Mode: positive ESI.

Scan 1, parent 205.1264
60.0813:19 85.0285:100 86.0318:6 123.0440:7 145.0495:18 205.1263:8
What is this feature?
The ion is C9H18NO4+. Likely class: Carboxylic acids and derivatives. What was isolated is the M+1 isotope of that ion. Confidence 0.98. Elutes at 22 s.

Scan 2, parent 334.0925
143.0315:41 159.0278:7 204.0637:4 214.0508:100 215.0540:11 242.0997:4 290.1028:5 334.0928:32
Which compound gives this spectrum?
Formula candidates: C11H21NNaO7S+, score 0.20. Elutes at 23 s.

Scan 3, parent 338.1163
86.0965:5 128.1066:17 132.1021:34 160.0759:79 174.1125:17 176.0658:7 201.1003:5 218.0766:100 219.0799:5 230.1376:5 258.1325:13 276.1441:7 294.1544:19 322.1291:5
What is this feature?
Formula candidates: C15H20N3O4S+, score 0.17. Low-mass fragments fit 174.1125 C8H16NO3+, 132.1021 C6H14NO2+, 128.1066 C7H14NO+. Elutes at 27 s.

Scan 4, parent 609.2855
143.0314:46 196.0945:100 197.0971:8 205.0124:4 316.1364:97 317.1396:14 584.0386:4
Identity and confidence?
Best ion formula, uncertain: C24H46N2NaO14+. Likely class: Carboxylic acids and derivatives. Confidence 0.73. Elutes at 28 s.
Peaks:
  m/z 143.0314 C4H8NaO4+
  m/z 196.0945 C8H15NNaO3+
  m/z 316.1364 C12H23NNaO7+

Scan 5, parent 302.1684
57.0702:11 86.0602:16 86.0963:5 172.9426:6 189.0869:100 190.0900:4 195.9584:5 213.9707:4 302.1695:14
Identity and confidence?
Low-mass fragments fit 86.0602 C4H8NO+, 57.0702 C4H9+. Elutes at 28 s.

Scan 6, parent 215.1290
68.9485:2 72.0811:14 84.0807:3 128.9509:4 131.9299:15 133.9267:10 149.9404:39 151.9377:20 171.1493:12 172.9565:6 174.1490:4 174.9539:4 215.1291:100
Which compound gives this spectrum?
Low-mass fragments fit 84.0807 C5H10N+, 72.0811 C4H10N+. Elutes at 37 s.

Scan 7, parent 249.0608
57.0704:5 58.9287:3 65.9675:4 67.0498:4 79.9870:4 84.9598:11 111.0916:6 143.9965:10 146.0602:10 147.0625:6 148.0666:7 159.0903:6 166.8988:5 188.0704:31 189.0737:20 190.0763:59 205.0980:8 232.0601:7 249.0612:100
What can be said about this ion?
Low-mass fragments fit 57.0704 C4H9+. Elutes at 53 s.

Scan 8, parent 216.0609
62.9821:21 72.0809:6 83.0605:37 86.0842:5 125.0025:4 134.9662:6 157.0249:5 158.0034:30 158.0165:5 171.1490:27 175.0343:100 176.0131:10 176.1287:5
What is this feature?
Low-mass fragments fit 83.0605 C4H7N2+. Elutes at 70 s.

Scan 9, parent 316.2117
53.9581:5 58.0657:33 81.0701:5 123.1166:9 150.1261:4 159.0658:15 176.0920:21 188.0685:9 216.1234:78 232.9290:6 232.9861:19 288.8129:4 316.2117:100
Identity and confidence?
Ion C16H30NO5+, likely [M+H]+ of C16H29NO5; structure open. Confidence 0.79. Elutes at 81 s.
Peaks:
  m/z 58.0657 C3H8N+
  m/z 81.0701 C6H9+
  m/z 123.1166 C9H15+
  m/z 159.0658 C7H11O4+
  m/z 176.0920 C7H14NO4+
  m/z 216.1234 C10H18NO4+
  m/z 316.2117 precursor
Ranked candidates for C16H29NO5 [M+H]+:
  C=C(CC(=O)OC)OOCCN1C(C)(C)CC(O)CC1(C)C (0.10)
  COC(=O)CCC(=O)OCCN1C(C)(C)CC(O)CC1(C)C (0.10)
  COC(=O)CCC(=O)OCCN1C(C)(C)CCC(O)C1(C)C (0.04)
  other (0.76)

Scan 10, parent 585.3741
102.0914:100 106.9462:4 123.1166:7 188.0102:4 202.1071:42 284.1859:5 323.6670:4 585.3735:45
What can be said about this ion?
Best ion formula, uncertain: C30H53N2O9+. Confidence 0.69. Elutes at 110 s.
Peaks:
  m/z 102.0914 C5H12NO+
  m/z 123.1166 C9H15+
  m/z 202.1071 C9H16NO4+
  m/z 284.1859 C15H26NO4+
  m/z 585.3735 precursor
Ranked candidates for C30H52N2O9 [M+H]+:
  CC1(C)CC(OC(=O)CCC(=O)OC2CC(C)(C)N(CCOC(=O)CCC(=O)O)C(C)(C)C2)CC(C)(C)N1CCO (in silico) (0.10)
  other (0.90)

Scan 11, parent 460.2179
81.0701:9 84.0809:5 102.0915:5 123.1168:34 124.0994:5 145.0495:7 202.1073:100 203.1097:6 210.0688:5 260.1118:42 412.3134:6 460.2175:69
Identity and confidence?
Best ion formula, uncertain: C21H34NO10+. Confidence 0.58. Elutes at 113 s.
Peaks:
  m/z 81.0701 C6H9+
  m/z 84.0809 C5H10N+
  m/z 102.0915 C5H12NO+
  m/z 123.1168 C9H15+
  m/z 145.0495 C6H9O4+
  m/z 202.1073 C9H16NO4+
  m/z 460.2175 precursor
Ranked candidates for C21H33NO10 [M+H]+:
  CC1(C)CC(OC(=O)CCC(=O)O)CC(C)(C)N1CCOC(=O)CCC(=O)OCC(=O)O (in silico) (0.11)
  other (0.89)

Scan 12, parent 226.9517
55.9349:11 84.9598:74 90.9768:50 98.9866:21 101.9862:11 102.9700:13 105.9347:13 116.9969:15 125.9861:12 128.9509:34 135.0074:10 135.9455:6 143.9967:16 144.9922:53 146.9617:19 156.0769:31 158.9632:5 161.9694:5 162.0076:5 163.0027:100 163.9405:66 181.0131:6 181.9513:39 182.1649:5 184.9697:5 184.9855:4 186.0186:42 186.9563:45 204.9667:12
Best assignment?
Reads as inorganic or metal-containing ion. Confidence 0.80. Elutes at 130 s.

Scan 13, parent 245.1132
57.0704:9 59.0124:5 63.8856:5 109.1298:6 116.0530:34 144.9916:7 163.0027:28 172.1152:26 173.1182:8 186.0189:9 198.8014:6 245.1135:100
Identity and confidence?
Low-mass fragments fit 59.0124 C2H3O2+, 57.0704 C4H9+. Elutes at 144 s.

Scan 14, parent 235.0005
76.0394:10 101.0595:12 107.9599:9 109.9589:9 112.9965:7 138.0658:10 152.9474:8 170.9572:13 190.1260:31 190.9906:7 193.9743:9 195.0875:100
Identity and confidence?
Low-mass fragments fit 76.0394 C2H6NO2+. Elutes at 178 s.

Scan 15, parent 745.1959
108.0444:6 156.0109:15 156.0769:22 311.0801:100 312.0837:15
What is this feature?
Low-mass fragments fit 156.0769 C6H10N3O2+, 108.0444 C6H6NO+. Elutes at 184 s.

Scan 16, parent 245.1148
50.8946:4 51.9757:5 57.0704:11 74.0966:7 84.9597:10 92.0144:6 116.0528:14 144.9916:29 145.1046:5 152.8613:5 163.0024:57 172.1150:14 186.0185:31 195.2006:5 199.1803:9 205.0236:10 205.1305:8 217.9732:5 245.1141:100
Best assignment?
Low-mass fragments fit 74.0966 C4H12N+, 57.0704 C4H9+. Elutes at 194 s.

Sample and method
Organism or sample type: Rattus norvegicus
Mass spectrometer: Q Exactive
Preparation in this study: Thermo Q Exactive, C18 reversed-phase UHPLC, positive polarity LC-MS/MS, 5 uL injection.
Material: plasma
Method: C18 RP-UHPLC, Q Exactive, positive mode
